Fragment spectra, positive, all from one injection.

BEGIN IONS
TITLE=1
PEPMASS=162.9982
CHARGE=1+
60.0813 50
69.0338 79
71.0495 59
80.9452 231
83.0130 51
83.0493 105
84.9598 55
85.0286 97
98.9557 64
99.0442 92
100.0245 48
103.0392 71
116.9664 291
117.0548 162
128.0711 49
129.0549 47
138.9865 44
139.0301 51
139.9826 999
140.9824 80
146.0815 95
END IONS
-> Reads as inorganic or metal-containing ion. A better scan would help confirm this. Elutes at 152 s.

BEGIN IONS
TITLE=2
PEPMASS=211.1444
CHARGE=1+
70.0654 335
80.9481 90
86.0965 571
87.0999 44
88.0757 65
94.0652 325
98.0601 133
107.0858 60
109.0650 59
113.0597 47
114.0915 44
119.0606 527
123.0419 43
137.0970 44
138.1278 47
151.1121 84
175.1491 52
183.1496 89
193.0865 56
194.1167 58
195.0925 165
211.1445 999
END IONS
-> [M+H]+ of C11H18N2O2; a weak lead is Cyclo(proline-leucine), CC(C)CC1NC(=O)C2CCCN2C1=O or something close to it. Class: Carboxylic acids and derivatives. Elutes at 153 s.
Possible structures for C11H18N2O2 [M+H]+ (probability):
  Cyclo(proline-leucine), CC(C)CC1NC(=O)C2CCCN2C1=O, p=0.60
  none of these, p=0.40
Annotated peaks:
  211.1445 = precursor
  183.1496 = C10H19N2O+ (CO lost)
  151.1121 = C10H15O+ (CH4N2O lost)
  138.1278 = C9H16N+ (C2H3NO2 lost)
  137.0970 = C9H13O+ (C2H6N2O lost)
  114.0915 = C6H12NO+ (C5H7NO lost)
  113.0597 = C6H9O2+ (C5H10N2 lost)
  109.0650 = C7H9O+ (C4H10N2O lost)
  107.0858 = C8H11+ (C3H8N2O2 lost)
  98.0601 = C5H8NO+ (C6H11NO lost)
  94.0652 = C6H8N+ (C5H11NO2 lost)
  88.0757 = C4H10NO+ (C7H9NO lost)
  86.0965 = C5H12N+ (C6H7NO2 lost)
  70.0654 = C4H8N+ (C7H11NO2 lost)

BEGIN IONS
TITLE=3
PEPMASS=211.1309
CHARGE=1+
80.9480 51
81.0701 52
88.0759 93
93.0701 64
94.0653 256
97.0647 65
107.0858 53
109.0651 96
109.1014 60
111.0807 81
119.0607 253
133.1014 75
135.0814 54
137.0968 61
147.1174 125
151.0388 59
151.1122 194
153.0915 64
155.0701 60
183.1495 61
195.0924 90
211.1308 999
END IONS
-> The ion is C10H20NaO3+. Another ion of the same compound would help confirm this. Elutes at 157 s.

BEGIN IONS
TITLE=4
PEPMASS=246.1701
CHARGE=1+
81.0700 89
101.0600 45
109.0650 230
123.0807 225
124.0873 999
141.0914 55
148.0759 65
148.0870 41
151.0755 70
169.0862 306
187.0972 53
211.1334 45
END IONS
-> Likely formula C12H20O4 ([M+NH4]+, ion C12H24NO4+). Elutes at 173 s.

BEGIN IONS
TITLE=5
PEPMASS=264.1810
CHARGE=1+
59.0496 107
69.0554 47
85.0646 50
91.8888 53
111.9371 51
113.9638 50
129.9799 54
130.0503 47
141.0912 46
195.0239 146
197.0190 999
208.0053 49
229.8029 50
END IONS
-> The ion is C12H26NO5+. A better scan would help confirm this. Some main peaks are unassigned, so the spectrum may be mixed. Elutes at 167 s.

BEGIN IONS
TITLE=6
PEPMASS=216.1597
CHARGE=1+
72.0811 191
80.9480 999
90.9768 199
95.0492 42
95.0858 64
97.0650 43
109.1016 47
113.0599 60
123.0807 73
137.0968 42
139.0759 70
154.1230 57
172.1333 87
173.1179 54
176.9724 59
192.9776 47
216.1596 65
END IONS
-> The ion is C11H22NO3+. A better scan would help confirm this. Some main peaks are unassigned, so the spectrum may be mixed. Elutes at 153 s.

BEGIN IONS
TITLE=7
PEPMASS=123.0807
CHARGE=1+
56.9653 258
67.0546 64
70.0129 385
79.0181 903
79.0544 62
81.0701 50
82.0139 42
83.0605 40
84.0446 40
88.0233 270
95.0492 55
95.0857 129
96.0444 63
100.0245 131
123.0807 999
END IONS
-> Likely formula C8H10O ([M+H]+, ion C8H11O+). Elutes at 153 s.

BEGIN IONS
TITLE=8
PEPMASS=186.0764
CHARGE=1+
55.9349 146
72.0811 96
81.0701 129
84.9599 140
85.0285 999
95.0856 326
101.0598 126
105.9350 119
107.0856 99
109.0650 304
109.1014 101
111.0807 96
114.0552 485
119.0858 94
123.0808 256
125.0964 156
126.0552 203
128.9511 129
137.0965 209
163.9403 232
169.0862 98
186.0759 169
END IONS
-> Best ion formula, uncertain: C8H12NO4+. Another ion of the same compound would help confirm this. Elutes at 153 s.
Annotated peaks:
  186.0759 = precursor
  126.0552 = C6H8NO2+ (C2H4O2 lost)
  114.0552 = C5H8NO2+ (C3H4O2 lost)
  111.0807 = C7H11O+ (CHNO3 lost)
  109.0650 = C7H9O+ (CH3NO3 lost)
  101.0598 = C5H9O2+ (C3H3NO2 lost)
  95.0856 = C7H11+ (CHNO4 lost)
  85.0285 = C4H5O2+ (C4H7NO2 lost)
  81.0701 = C6H9+ (C2H3NO4 lost)
  72.0811 = C4H10N+ (C4H2O4 lost)

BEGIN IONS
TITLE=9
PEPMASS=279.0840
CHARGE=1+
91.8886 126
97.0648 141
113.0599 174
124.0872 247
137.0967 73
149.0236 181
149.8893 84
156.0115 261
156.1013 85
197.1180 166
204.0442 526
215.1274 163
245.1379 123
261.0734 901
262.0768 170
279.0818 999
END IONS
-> Best ion formula, uncertain: C12H16NaO6+. Elutes at 172 s.

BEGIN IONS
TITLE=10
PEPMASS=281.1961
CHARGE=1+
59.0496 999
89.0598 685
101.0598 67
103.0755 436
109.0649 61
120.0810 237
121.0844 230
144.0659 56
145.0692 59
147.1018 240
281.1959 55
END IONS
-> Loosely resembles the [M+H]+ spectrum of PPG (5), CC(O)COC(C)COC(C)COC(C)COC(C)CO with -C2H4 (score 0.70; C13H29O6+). Formula candidates: C13H29O6+ (score 0.62, explains 62%). If right, neutral C13H28O6, [M+H]+. If C13H29O6+: peaks explained: 147.1018 C7H15O3+, 109.0649 C7H9O+, 103.0755 C5H11O2+, 101.0598 C5H9O2+, 89.0598 C4H9O2+, 59.0496 C3H7O+. Elutes at 155 s.

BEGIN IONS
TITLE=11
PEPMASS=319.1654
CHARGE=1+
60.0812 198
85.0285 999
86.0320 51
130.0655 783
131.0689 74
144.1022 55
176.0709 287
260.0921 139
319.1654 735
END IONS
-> [M+H]+ of C17H22N2O4; best candidate, uncertain: C[N+](C)(C)CC(CC(=O)[O-])OC(=O)Cc1c[nH]c2ccccc12. Class: Indoles and derivatives. Elutes at 156 s.
Possible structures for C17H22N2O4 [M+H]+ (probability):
  C[N+](C)(C)CC(CC(=O)[O-])OC(=O)Cc1c[nH]c2ccccc12, p=0.62
  none of these, p=0.38
Annotated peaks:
  319.1654 = precursor
  260.0921 = C14H14NO4+ (C3H9N lost)
  176.0709 = C10H10NO2+ (C7H13NO2 lost)
  144.1022 = C7H14NO2+ (C10H9NO2 lost)
  130.0655 = C9H8N+ (C8H15NO4 lost)
  85.0285 = C4H5O2+
  60.0812 = C3H10N+

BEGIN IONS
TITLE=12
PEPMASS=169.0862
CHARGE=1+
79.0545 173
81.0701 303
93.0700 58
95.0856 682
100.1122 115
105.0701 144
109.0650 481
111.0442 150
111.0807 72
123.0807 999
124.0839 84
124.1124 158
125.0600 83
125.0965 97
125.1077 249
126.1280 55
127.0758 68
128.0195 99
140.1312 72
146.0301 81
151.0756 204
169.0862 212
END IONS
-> Likely formula C9H12O3 ([M+H]+, ion C9H13O3+). Elutes at 155 s.
Annotated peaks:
  169.0862 = precursor
  151.0756 = C9H11O2+ (H2O lost)
  127.0758 = C7H11O2+ (C2H2O lost)
  125.0965 = C8H13O+ (CO2 lost)
  125.0600 = C7H9O2+ (C2H4O lost)
  123.0807 = C8H11O+ (CH2O2 lost)
  111.0807 = C7H11O+ (C2H2O2 lost)
  111.0442 = C6H7O2+ (C3H6O lost)
  109.0650 = C7H9O+ (C2H4O2 lost)
  105.0701 = C8H9+ (CH2O2 + H2O lost)
  95.0856 = C7H11+ (C2H2O3 lost)
  93.0700 = C7H9+ (C2H4O3 lost)
  81.0701 = C6H9+ (C3H4O3 lost)
  79.0545 = C6H7+ (C3H6O3 lost)

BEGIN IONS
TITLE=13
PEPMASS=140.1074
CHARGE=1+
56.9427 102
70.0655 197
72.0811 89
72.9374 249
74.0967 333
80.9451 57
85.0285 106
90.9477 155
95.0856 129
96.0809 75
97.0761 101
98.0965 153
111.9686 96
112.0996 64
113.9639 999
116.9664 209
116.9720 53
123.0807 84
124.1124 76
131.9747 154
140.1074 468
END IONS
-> Best ion formula, uncertain: C8H14NO+. Elutes at 167 s.

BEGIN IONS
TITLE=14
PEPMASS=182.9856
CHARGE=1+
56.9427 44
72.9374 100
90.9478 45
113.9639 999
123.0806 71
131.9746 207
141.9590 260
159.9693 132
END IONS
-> Reads as inorganic or metal-containing ion. Elutes at 171 s.

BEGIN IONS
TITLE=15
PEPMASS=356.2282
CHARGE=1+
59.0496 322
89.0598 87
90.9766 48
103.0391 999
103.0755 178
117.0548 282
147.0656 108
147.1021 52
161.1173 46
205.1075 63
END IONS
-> [M+NH4]+ of C15H30O8; a weak lead is CCOC(=O)COCCOCCOCCOCCOCCOC or something close to it. Class: Carboxylic acids and derivatives. Elutes at 168 s.
Possible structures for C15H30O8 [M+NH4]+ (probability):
  CCOCCOCCOCCOCCOCCOCC(=O)OC, p=0.06
  CCOC(=O)COCCOCCOCCOCCOCCOC, p=0.06
  none of these, p=0.88
Annotated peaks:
  161.1173 = C8H17O3+ (C7H17NO5 lost)
  147.1021 = C7H15O3+
  147.0656 = C6H11O4+
  117.0548 = C5H9O3+
  103.0755 = C5H11O2+
  103.0391 = C4H7O3+
  89.0598 = C4H9O2+
  59.0496 = C3H7O+

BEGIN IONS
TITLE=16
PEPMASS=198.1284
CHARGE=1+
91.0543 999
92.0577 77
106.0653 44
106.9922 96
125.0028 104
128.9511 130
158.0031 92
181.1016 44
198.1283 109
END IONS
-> Best ion formula, uncertain: C14H16N+. Elutes at 164 s.
Annotated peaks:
  198.1283 = precursor
  181.1016 = C14H13+ (NH3 lost)
  106.0653 = C7H8N+ (C7H8 lost)
  91.0543 = C7H7+ (C7H9N lost)

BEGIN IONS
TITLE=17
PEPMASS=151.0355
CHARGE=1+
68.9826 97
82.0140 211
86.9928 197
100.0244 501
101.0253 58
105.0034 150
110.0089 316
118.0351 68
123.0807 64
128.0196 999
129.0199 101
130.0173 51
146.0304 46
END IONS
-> Likely magnesium adduct ion: MgC5H7N2O2+. Elutes at 164 s.

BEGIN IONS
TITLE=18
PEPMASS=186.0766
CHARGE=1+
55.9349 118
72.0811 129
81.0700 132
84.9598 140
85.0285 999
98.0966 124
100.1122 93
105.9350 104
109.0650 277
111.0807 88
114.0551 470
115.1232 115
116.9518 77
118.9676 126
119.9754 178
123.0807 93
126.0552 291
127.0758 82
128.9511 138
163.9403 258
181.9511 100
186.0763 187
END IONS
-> Best ion formula, uncertain: C8H12NO4+. This spectrum alone may not be enough to confirm it. Elutes at 177 s.
Annotated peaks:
  186.0763 = precursor
  127.0758 = C7H11O2+ (CHNO2 lost)
  126.0552 = C6H8NO2+ (C2H4O2 lost)
  114.0551 = C5H8NO2+ (C3H4O2 lost)
  111.0807 = C7H11O+ (CHNO3 lost)
  109.0650 = C7H9O+ (CH3NO3 lost)
  98.0966 = C6H12N+ (C2O4 lost)
  85.0285 = C4H5O2+ (C4H7NO2 lost)
  81.0700 = C6H9+ (C2H3NO4 lost)
  72.0811 = C4H10N+ (C4H2O4 lost)

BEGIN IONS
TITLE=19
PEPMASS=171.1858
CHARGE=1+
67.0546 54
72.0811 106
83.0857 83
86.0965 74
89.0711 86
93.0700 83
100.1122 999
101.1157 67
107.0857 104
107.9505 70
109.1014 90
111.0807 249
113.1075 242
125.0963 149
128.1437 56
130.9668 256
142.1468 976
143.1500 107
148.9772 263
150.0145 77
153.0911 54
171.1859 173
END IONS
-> Likely formula C10H22N2 ([M+H]+, ion C10H23N2+). Elutes at 162 s.
Possible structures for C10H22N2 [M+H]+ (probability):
  N,N,N',N'-tetraethylethene-1,2-diamine, CCN(C=CN(CC)CC)CC, p=0.17
  none of these, p=0.83
Annotated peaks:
  171.1859 = precursor
  128.1437 = C8H18N+ (C2H5N lost)
  113.1075 = C6H13N2+ (C4H10 lost)
  100.1122 = C6H14N+ (C4H9N lost)
  93.0700 = C7H9+ (C3H14N2 lost)
  86.0965 = C5H12N+ (C5H11N lost)
  83.0857 = C6H11+ (C4H12N2 lost)
  72.0811 = C4H10N+ (C6H13N lost)
  67.0546 = C5H7+ (C5H16N2 lost)

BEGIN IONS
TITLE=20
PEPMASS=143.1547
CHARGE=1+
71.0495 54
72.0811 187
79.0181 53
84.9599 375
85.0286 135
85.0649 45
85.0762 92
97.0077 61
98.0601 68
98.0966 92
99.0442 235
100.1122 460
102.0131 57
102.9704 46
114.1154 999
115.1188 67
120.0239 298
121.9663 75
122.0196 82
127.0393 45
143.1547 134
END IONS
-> Likely formula C8H18N2 ([M+H]+, ion C8H19N2+). Elutes at 158 s.
Annotated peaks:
  143.1547 = precursor
  100.1122 = C6H14N+ (C2H5N lost)
  98.0966 = C6H12N+ (C2H7N lost)
  85.0762 = C4H9N2+ (C4H10 lost)
  72.0811 = C4H10N+ (C4H9N lost)

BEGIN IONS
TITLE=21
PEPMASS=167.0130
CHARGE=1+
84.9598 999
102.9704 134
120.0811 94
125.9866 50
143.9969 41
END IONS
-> Likely calcium adduct ion: CaC5H7N2O2+. Elutes at 179 s.

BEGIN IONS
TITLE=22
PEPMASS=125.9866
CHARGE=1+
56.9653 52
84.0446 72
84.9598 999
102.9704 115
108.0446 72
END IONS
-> Likely calcium adduct ion: CaC3H4NO2+. Elutes at 175 s.

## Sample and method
Sample origin: Homo sapiens
MS platform: Q Exactive
Study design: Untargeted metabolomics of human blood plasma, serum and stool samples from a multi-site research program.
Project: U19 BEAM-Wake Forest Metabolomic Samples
